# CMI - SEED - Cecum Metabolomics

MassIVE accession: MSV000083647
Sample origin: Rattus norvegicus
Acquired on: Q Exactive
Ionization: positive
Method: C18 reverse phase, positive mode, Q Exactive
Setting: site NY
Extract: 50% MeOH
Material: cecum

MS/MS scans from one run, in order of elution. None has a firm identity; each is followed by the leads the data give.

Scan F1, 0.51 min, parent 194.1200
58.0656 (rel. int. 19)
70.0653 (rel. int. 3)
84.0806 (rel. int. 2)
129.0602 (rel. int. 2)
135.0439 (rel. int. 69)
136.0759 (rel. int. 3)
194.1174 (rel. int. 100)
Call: C11H16NO2+; most likely C11H15NO2 as [M+H]+. No structure assigned. (p = 0.86).
Annotated peaks: 58.0656 C3H8N+ loss of C8H8O2 | 70.0653 C4H8N+ loss of C7H8O2 | 135.0439 C8H7O2+ loss of C3H9N | 136.0759 C8H10NO+ loss of C3H6O | 194.1174 C11H16NO2+ (precursor)
Possible structures for C11H15NO2 [M+H]+ (probability): 0.35 Butyl 4-aminobenzoate, CCCCOC(=O)c1ccc(N)cc1 | 0.04 pentyl pyridine-4-carboxylate, CCCCCOC(=O)c1ccncc1 | 0.61 not listed

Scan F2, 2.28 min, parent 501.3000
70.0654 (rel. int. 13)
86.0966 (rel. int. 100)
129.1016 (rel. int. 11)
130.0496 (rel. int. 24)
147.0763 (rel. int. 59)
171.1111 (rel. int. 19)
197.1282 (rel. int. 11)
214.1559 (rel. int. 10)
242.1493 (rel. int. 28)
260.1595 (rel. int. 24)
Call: C22H41N6O7+; most likely C22H40N6O7 as [M+H]+. No structure assigned. This scan alone may not settle the call. (p = 0.75).
Annotated peaks: 70.0654 C4H8N+ | 86.0966 C5H12N+ | 129.1016 C6H13N2O+ | 130.0496 C5H8NO3+ | 147.0763 C5H11N2O3+ | 197.1282 C10H17N2O2+ | 242.1493 C11H20N3O3+ | 260.1595 C11H22N3O4+
Possible structures for C22H40N6O7 [M+H]+ (probability): 0.08 CC(C)CC(NC(=O)C(N)CCC(N)=O)C(=O)NC(CC(C)C)C(=O)NC(CCC(N)=O)C(=O)O (in silico) | 0.03 CCC(C)C(NC(=O)C(N)CCC(N)=O)C(=O)NC(CC(C)C)C(=O)NC(CCC(N)=O)C(=O)O (in silico) | 0.89 not listed

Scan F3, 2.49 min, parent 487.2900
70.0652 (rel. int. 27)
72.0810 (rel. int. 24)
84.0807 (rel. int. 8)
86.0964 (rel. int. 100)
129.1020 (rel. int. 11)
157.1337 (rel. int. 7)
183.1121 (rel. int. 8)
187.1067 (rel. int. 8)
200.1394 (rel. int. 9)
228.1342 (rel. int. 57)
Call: Low-mass fragments fit 157.1337 C8H17N2O+, 86.0964 C5H12N+, 84.0807 C5H10N+, 72.0810 C4H10N+, 70.0652 C4H8N+. Commonly read as 86.0964 (leucine or isoleucine immonium), 70.0652 (proline immonium), though other structures fit. No confident formula. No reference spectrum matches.

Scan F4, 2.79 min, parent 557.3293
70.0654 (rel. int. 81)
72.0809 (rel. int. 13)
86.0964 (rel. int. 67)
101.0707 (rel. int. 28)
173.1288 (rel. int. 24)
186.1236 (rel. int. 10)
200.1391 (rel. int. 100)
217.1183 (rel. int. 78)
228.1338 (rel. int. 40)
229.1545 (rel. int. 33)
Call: C25H45N6O8+; most likely C25H44N6O8 as [M+H]+. No structure assigned. Likely class: Polypeptides. This scan alone may not settle the call. (p = 0.87).
Annotated peaks: 70.0654 C4H8N+ | 72.0809 C4H10N+ | 86.0964 C5H12N+ | 101.0707 C4H9N2O+ | 173.1288 C8H17N2O2+ | 186.1236 C8H16N3O2+ | 200.1391 C9H18N3O2+ | 217.1183 C9H17N2O4+ | 228.1338 C10H18N3O3+ | 229.1545 C11H21N2O3+

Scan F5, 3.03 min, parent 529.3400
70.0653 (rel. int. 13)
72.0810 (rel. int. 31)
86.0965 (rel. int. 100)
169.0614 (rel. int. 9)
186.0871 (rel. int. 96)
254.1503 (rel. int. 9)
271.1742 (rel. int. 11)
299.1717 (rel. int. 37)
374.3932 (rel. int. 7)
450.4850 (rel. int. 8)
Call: Low-mass fragments fit 86.0965 C5H12N+, 72.0810 C4H10N+, 70.0653 C4H8N+. Commonly read as 86.0965 (leucine or isoleucine immonium), though other structures fit. No confident formula. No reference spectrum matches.

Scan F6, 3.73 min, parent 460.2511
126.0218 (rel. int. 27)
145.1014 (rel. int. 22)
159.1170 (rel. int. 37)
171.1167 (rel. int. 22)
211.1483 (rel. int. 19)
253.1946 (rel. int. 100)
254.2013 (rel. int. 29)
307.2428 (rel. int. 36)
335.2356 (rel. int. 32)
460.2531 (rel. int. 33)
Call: Ion formula probably C26H38NO4S+. (p = 0.69).
Annotated peaks: 126.0218 C2H8NO3S+ | 145.1014 C11H13+ | 159.1170 C12H15+ | 171.1167 C13H15+ | 211.1483 C16H19+ | 253.1946 C19H25+ | 307.2428 C23H31+ loss of C3H7NO4S | 335.2356 C24H31O+ loss of C2H7NO3S | 460.2531 C26H38NO4S+ (precursor)
Possible structures for C26H41NO6S [M+H-2H2O]+ (probability): 0.10 CC(C=CC(=O)NCCS(=O)(=O)O)C1CCC2C3C(O)C=C4CC(O)CCC4(C)C3CCC12C (in silico) | 0.90 not listed

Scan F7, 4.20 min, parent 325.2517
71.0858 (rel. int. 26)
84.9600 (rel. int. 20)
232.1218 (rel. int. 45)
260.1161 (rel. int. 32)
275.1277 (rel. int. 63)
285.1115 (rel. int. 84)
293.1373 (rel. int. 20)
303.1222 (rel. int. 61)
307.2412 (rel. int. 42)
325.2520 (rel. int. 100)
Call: Neutral losses: H2O to 307.2412. Low-mass fragments fit 71.0858 C5H11+. No confident formula. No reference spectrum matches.

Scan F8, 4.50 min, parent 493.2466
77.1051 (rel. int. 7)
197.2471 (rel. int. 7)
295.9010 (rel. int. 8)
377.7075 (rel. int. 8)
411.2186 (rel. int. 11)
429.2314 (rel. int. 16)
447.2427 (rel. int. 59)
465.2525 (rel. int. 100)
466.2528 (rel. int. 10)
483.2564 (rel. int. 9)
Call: Neutral losses: CO to 465.2525, CH2O2 to 447.2427, CH2O2 + H2O to 429.2314. Ranked ion formulas (unconfirmed): C32H33N2O3+ 0.25; C23H41O9S+ 0.12. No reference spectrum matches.

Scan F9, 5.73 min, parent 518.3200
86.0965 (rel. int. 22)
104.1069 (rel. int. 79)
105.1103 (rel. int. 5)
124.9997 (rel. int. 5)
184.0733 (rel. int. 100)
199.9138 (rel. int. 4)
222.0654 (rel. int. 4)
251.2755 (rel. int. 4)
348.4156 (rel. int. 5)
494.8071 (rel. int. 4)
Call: C26H49NO7P+; most likely C26H48NO7P as [M+H]+. No structure assigned. Likely class: Glycerophospholipids. (p = 0.89).
Annotated peaks: 86.0965 C5H12N+ | 104.1069 C5H14NO+ | 124.9997 C2H6O4P+ | 184.0733 C5H15NO4P+

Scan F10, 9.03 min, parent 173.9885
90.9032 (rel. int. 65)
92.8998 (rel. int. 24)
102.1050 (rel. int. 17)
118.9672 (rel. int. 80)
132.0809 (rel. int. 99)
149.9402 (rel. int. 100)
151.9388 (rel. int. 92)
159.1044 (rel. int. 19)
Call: Likely inorganic or metal-containing ion. (p = 0.80)
